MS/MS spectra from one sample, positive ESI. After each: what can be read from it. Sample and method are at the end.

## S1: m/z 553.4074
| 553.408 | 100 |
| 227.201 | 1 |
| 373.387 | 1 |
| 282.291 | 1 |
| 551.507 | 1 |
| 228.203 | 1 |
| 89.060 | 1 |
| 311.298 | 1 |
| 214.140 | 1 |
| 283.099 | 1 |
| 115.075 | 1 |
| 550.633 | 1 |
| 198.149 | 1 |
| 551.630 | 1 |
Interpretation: Ion formula probably C30H58NaO7+. This scan alone may not settle the call. RT 526 s.

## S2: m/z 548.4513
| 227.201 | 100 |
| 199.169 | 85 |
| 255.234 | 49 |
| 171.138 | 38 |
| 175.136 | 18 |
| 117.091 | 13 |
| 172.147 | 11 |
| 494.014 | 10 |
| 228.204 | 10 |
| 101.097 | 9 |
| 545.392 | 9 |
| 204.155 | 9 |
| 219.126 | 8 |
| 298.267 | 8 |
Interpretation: Ion C30H62NO7+, likely [M+NH4]+ of C30H58O7; structure open. RT 527 s.
Chance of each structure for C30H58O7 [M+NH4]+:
  CCCCCCCCCCCC(=O)OCCOCCOCCOCCOC(=O)CCCCCCCCC (0.55)
  none of these (0.45)
Peak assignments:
  101.097 = C6H13O+
  117.091 = C6H13O2+
  171.138 = C10H19O2+
  175.136 = C12H17N+•
  199.169 = C12H23O2+
  227.201 = C14H27O2+

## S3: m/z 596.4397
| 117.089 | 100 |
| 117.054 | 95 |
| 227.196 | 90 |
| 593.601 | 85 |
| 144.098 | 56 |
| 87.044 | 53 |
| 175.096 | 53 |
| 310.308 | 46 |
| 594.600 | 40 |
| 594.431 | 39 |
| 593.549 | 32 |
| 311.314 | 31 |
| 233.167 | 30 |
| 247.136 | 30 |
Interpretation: Fragments with one fitting formula: 117.054 C5H9O3+, 87.044 C4H7O2+. RT 529 s.

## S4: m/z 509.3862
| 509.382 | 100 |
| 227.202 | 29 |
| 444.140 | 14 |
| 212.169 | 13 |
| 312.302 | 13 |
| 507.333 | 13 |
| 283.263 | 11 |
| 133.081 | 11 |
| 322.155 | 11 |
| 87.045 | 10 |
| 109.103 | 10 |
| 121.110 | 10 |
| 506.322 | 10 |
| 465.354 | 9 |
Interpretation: Ion formula probably C30H53O6+. This scan alone may not settle the call. RT 531 s.

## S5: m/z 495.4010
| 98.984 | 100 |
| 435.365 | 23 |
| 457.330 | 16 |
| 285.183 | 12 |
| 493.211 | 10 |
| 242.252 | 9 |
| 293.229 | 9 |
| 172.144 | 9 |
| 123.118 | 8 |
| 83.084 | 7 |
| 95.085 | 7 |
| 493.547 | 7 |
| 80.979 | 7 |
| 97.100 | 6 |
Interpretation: Fragments with one fitting formula: 172.144 C8H18N3O+, 97.100 C7H13+, 95.085 C7H11+. RT 533 s.

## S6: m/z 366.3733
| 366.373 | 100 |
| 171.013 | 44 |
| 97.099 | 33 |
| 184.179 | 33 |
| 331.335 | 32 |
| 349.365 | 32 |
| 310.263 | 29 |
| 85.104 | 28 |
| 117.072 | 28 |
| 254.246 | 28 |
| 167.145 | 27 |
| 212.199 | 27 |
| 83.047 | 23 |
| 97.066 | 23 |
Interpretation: Ion formula probably C24H48NO+. This scan alone may not settle the call. RT 535 s.

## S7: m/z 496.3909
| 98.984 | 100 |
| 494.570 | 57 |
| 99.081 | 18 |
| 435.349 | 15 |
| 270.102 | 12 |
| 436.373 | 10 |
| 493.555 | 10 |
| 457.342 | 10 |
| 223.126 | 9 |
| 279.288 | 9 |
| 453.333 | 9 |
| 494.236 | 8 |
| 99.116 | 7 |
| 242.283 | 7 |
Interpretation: Fragments with one fitting formula: 99.116 C7H15+, 99.081 C6H11O+. RT 537 s.

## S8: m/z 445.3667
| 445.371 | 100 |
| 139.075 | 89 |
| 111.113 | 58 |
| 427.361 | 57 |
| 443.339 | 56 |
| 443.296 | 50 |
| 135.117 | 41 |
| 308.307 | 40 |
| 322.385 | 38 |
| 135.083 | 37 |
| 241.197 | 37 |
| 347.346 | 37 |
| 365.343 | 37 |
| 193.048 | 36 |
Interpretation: Ion formula probably C29H49O3+. RT 540 s.

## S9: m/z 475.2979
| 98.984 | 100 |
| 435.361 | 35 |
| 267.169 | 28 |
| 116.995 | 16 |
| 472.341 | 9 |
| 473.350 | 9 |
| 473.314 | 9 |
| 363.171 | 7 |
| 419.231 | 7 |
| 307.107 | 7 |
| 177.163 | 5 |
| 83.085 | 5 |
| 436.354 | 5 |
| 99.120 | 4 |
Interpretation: Ion formula probably C28H44O4P+. This scan alone may not settle the call. RT 541 s.
Peak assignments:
  83.085 = C6H11+
  98.984 = H4O4P+
  177.163 = C13H21+
  307.107 = C16H20O4P+
  363.171 = C20H28O4P+

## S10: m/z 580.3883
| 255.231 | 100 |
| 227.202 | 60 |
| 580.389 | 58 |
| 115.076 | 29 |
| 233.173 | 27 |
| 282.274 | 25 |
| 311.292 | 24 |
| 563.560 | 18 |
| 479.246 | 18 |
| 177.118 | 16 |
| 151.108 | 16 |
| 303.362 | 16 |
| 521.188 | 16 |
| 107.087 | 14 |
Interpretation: Fragments with one fitting formula: 115.076 C6H11O2+. RT 544 s.

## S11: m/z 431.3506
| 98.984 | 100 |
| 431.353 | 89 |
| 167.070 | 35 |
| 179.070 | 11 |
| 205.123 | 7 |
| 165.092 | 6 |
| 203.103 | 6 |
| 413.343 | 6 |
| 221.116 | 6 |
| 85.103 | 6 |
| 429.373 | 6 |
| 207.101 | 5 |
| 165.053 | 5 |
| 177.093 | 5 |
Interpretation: Ion formula probably C28H47O3+. This scan alone may not settle the call. RT 548 s.

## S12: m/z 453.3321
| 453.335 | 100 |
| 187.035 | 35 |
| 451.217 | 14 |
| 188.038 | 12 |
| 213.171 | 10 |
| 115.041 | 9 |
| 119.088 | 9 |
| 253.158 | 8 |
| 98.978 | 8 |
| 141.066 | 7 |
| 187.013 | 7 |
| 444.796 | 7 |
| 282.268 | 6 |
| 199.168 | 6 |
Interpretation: Ion formula probably C23H50O6P+. This scan alone may not settle the call. RT 549 s.

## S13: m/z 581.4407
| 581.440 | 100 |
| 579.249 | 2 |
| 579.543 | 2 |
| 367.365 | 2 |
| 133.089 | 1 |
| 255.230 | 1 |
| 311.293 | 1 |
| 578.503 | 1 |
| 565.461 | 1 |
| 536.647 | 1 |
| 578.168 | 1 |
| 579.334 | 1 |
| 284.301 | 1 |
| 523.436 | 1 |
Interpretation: Ion formula probably C32H62NaO7+. This ion alone may not settle the call. RT 550 s.

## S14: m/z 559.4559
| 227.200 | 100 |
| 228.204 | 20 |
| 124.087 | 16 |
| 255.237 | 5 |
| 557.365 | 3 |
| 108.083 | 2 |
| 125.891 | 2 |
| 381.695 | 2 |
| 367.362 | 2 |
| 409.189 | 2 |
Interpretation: Ion C32H63O7+, likely [M+H]+ of C32H62O7; structure open. This scan alone may not settle the call. RT 550 s.
Chance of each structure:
  CCCCCCCCCCCC(=O)OCCOCCOCCOCCOC(=O)CCCCCCCCCCC as [M+H]+ (0.45)
  CCCCCCCCCCCC(=O)OCCOCCOCCOCCOCCOCCOCCCCCCCC as [M+H-H2O]+ (0.07)
  none of these (0.48)
Peak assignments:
  227.200 = C14H27O2+

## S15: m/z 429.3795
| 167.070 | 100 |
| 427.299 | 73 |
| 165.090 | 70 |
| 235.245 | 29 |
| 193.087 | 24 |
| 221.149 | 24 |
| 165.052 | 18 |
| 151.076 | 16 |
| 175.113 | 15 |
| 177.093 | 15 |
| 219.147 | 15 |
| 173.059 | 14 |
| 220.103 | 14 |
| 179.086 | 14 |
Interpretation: Not annotated. RT 555 s.

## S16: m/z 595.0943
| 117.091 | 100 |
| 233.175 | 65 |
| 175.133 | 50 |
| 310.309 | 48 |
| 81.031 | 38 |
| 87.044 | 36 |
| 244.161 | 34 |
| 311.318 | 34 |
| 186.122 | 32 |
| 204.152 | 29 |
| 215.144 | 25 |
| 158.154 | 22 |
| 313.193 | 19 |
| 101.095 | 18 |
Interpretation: Fragments with one fitting formula: 158.154 C9H20NO+, 117.091 C6H13O2+, 87.044 C4H7O2+. RT 555 s.

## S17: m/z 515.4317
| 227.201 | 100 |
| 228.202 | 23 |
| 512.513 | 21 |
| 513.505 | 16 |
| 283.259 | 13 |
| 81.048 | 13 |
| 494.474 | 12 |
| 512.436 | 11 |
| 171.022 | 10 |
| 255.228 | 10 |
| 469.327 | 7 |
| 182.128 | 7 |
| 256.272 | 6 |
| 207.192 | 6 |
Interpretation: Ion formula probably C30H59O6+. This scan alone may not settle the call. RT 557 s.

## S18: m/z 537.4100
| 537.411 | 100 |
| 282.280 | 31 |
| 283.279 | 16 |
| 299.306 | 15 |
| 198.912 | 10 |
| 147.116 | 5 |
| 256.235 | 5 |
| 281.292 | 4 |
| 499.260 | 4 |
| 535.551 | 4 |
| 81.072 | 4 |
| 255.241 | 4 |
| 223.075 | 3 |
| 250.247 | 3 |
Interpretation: Ion formula probably C30H58NaO6+. This ion alone may not settle the call. RT 558 s.

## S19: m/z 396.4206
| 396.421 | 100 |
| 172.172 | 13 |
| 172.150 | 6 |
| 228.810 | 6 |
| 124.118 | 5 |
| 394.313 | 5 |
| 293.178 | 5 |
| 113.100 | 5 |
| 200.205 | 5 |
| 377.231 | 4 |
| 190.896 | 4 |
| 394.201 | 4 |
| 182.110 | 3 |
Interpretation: Ion formula probably C26H54NO+. This scan alone may not settle the call. RT 563 s.

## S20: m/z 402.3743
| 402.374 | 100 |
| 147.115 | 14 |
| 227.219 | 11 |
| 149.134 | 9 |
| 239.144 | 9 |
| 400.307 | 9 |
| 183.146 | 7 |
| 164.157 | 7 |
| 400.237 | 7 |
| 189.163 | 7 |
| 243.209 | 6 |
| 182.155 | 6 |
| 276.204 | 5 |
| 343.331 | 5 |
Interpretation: Ion formula probably C27H48NO+. This scan alone may not settle the call. RT 563 s.

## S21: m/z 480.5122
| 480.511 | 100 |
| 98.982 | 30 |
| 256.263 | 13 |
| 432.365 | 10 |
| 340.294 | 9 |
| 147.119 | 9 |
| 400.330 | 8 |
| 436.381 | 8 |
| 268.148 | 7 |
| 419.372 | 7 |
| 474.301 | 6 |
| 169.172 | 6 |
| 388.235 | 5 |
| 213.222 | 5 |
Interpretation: Ion formula probably C32H66NO+. This scan alone may not settle the call. RT 563 s.

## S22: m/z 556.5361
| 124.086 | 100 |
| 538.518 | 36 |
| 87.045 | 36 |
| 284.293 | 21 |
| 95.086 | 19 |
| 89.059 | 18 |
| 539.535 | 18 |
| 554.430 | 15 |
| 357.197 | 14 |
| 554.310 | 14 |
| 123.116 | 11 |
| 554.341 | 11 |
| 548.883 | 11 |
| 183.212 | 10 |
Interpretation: Fragments with one fitting formula: 124.086 C6H10N3+, 123.116 C9H15+, 95.086 C7H11+, 89.059 C4H9O2+. Possible markers: 89.059 (polyethylene glycol unit). RT 566 s.

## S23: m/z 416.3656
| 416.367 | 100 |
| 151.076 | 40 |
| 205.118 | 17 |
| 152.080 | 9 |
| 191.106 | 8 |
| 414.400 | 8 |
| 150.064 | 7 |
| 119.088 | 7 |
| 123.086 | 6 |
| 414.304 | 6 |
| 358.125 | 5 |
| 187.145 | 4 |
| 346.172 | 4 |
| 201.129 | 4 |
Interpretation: Unassigned. RT 566 s.

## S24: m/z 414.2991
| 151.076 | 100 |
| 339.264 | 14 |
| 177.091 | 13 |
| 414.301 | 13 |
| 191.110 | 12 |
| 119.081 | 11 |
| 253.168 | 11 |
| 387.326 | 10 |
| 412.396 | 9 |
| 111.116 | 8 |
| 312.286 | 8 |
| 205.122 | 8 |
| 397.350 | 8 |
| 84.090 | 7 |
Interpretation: The ion is C26H40NO3+. This scan alone may not settle the call. RT 568 s.
Peak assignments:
  111.116 = C8H15+
  151.076 = C9H11O2+
  177.091 = C11H13O2+
  205.122 = C13H17O2+
  253.168 = C14H23NO3+•
  414.301 = C26H40NO3+ precursor

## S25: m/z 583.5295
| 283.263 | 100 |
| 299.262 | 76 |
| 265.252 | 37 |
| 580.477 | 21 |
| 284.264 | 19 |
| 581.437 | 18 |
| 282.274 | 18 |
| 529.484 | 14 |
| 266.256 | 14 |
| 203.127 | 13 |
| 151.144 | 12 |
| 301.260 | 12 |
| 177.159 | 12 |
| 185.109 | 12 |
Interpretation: The ion is C36H71O5+. Some main peaks are unassigned, so the spectrum may be mixed. RT 571 s.

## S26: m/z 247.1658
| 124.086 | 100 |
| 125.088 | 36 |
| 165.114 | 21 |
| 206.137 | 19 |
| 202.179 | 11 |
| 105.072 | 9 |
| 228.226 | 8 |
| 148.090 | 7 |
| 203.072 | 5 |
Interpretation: The ion is C12H19N6+. This scan alone may not settle the call. RT 574 s.
Peak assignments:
  124.086 = C6H10N3+
  165.114 = C8H13N4+ loss of C4H6N2

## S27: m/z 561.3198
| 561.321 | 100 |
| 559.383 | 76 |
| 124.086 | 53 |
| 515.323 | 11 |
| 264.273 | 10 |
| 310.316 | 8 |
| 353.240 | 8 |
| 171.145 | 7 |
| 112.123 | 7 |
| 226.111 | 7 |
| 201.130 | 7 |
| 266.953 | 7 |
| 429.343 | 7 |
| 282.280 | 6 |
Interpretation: Fragments with one fitting formula: 124.086 C6H10N3+. RT 575 s.

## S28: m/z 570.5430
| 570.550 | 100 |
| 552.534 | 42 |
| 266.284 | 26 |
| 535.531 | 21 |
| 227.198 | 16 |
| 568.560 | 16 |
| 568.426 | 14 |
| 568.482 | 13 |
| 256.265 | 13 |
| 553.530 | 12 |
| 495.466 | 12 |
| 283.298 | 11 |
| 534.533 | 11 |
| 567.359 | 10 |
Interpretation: Candidate ion formulas, none certain: C35H72NO4+ (48% of fragment height). If right, neutral C35H71NO4, [M+H]+. If C35H72NO4+: main product ions: 552.534 C35H70NO3+, 283.298 C19H39O+, 266.284 C18H36N+. RT 577 s.

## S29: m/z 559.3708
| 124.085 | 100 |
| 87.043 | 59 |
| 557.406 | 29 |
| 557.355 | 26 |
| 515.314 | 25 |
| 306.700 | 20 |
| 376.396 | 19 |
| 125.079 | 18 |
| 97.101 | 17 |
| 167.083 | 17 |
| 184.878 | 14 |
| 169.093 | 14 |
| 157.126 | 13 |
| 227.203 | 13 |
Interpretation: Fragments with one fitting formula: 97.101 C7H13+, 87.043 C4H7O2+. RT 578 s.

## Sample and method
Sample origin: Homo sapiens
Acquired on: maXis impact HD
Material: stool (fecal swab)
Method: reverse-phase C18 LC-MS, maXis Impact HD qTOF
Extract: 90% ethanol-water
Study: American Gut Phase 1 - Metabolomics
